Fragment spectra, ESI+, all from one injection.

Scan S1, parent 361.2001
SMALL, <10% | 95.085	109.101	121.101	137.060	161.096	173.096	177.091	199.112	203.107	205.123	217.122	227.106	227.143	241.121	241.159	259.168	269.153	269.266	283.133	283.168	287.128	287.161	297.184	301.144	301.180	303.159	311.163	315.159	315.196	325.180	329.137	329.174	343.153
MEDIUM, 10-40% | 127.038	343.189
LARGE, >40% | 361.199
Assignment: Composition C21H29O5+; not identified further. Elutes at 7.5 min.

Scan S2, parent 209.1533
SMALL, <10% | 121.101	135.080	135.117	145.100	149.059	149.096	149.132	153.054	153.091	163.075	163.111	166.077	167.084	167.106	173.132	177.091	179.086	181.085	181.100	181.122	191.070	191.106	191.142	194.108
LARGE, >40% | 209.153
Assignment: Likely formula C13H20O2 ([M+H]+, ion C13H21O2+). Elutes at 8.0 min.

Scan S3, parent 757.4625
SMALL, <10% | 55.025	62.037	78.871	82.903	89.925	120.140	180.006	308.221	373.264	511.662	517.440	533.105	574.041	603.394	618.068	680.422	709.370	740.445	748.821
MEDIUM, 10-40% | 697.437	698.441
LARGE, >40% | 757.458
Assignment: Ion formula probably C42H65N2O10+. A better scan would help confirm this. Elutes at 8.0 min.

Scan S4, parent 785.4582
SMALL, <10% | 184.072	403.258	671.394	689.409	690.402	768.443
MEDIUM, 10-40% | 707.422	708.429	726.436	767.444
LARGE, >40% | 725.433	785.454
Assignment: Losses from the precursor: H2O to 767.444, C2H4O2 to 725.433. No formula scored well. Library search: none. Elutes at 7.7 min.

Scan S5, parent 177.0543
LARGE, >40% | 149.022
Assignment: [M+H-H2O]+ of C10H10O4; probably Monoethyl phthalate, CCOC(=O)c1ccccc1C(=O)O or a near isomer. Estimated probability 0.75. Elutes at 8.0 min.
Assigned peaks: 149.022 C8H5O3+ (loss of C2H4)
Candidates for C10H10O4 [M+H-H2O]+, with the chance of each: Monoethyl phthalate, CCOC(=O)c1ccccc1C(=O)O, p=0.32 | none of these, p=0.68

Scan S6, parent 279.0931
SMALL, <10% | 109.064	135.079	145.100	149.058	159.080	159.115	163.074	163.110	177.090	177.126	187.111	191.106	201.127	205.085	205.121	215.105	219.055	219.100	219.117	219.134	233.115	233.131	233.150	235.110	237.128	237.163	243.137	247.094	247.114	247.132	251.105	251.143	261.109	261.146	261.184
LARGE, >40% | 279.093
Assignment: Fragments with one fitting formula: 109.064 C7H9O+. No formula scored well. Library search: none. Elutes at 7.4 min.

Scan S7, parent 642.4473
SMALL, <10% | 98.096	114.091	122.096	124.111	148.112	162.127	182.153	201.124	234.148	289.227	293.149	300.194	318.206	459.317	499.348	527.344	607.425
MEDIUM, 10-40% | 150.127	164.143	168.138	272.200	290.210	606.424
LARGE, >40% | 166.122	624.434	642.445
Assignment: Likely formula C37H59N3O6 ([M+H]+, ion C37H60N3O6+). Estimated probability 0.70. Elutes at 7.5 min.
Assigned peaks: 98.096 C6H12N+ | 114.091 C6H12NO+ | 122.096 C8H12N+ | 124.111 C8H14N+ | 148.112 C10H14N+ | 150.127 C10H16N+ | 162.127 C11H16N+ | 164.143 C11H18N+ | 166.122 C10H16NO+ | 168.138 C10H18NO+ | 182.153 C11H20NO+ | 234.148 C14H20NO2+ | 272.200 C18H26NO+ | 289.227 C18H29N2O+ | 290.210 C18H28NO2+ | 293.149 C15H21N2O4+ | 300.194 C19H26NO2+ | 527.344 C31H47N2O5+ | 606.424 C37H56N3O4+ (loss of 2 H2O) | 624.434 C37H58N3O5+ (loss of H2O) | 642.445 C37H60N3O6+ precursor

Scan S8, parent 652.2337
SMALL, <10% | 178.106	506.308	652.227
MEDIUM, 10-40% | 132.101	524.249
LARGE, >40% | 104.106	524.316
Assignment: Fragments with one fitting formula: 132.101 C6H14NO2+, 104.106 C5H14NO+. Possible markers: 104.106 (choline). No formula scored well. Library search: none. Elutes at 7.3 min.

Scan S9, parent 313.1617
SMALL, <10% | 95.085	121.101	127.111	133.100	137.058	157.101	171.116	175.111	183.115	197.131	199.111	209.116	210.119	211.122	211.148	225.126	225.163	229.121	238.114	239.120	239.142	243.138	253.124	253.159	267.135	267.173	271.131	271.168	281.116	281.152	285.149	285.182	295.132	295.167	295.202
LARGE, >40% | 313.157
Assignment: Fragments with one fitting formula: 171.116 C13H15+, 127.111 C8H15O+, 95.085 C7H11+. No formula scored well. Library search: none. Elutes at 8.0 min.

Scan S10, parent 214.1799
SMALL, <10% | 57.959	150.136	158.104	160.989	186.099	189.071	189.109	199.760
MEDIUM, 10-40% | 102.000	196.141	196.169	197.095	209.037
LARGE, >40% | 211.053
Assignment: Composition C12H24NO2+; not identified further. A better scan would help confirm this. Elutes at 7.5 min.

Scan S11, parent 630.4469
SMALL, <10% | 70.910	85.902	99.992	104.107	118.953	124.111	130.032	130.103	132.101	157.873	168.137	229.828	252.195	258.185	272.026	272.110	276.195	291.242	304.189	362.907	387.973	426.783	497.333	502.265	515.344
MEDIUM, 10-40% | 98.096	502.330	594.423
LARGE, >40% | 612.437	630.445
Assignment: Ion formula probably C36H60N3O6+. Estimated probability 0.53. Elutes at 7.5 min.
Assigned peaks: 98.096 C6H12N+ | 104.107 C5H14NO+ | 124.111 C8H14N+ | 132.101 C6H14NO2+ | 168.137 C10H18NO+ | 252.195 C15H26NO2+ | 276.195 C17H26NO2+ | 291.242 C18H31N2O+ | 304.189 C18H26NO3+ | 502.330 C33H44NO3+ | 515.344 C30H47N2O5+ | 594.423 C36H56N3O4+ (loss of 2 H2O) | 630.445 C36H60N3O6+ precursor

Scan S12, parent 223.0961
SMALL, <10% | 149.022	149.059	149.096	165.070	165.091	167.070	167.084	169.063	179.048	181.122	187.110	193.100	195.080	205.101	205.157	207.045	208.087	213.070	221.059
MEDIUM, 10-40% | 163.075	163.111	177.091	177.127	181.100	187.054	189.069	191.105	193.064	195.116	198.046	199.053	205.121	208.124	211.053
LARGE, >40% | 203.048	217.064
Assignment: Composition C12H15O4+; not identified further. A better scan would help confirm this. Elutes at 7.8 min.

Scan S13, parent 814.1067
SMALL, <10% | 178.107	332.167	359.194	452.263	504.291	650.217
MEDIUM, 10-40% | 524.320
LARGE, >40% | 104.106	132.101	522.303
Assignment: Fragments with one fitting formula: 132.101 C6H14NO2+, 104.106 C5H14NO+. Possible markers: 104.106 (choline). No formula scored well. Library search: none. Elutes at 7.8 min.

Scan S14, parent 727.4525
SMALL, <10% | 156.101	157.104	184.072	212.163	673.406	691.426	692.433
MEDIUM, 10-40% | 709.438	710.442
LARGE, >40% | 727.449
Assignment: Likely formula C41H62N2O9 ([M+H]+, ion C41H63N2O9+). Estimated probability 0.75. Elutes at 7.3 min.
Assigned peaks: 156.101 C8H14NO2+ | 212.163 C12H22NO2+ | 691.426 C41H59N2O7+ (loss of 2 H2O) | 709.438 C41H61N2O8+ (loss of H2O) | 727.449 C41H63N2O9+ precursor

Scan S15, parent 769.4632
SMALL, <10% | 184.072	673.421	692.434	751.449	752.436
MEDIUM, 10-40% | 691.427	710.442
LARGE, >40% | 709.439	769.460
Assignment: Losses from the precursor: H2O to 751.449, C2H4O2 to 709.439. No formula scored well. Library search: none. Elutes at 7.6 min.

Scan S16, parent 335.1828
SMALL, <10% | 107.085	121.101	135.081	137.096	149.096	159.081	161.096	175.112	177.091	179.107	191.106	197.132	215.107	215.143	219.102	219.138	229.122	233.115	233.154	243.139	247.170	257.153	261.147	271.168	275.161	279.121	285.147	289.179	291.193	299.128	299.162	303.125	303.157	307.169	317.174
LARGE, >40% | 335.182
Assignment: Ion formula probably C17H28NaO5+. The call may need more than this one scan. Elutes at 7.6 min.

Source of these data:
Source given for the study: environmental samples
Mass spectrometer: LTQ Orbitrap Elite
Study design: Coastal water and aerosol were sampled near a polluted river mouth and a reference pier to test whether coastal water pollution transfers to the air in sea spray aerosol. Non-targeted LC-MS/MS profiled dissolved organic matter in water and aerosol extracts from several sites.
Sample: method: LC-MS/MS positive mode, LTQ Orbitrap Elite; material: seawater or river water; latitude and longitude as deposited: 32.58 N, 117.13 W; extract: PPL solid-phase extraction; site: Imperial Beach; setting: surf zone
Data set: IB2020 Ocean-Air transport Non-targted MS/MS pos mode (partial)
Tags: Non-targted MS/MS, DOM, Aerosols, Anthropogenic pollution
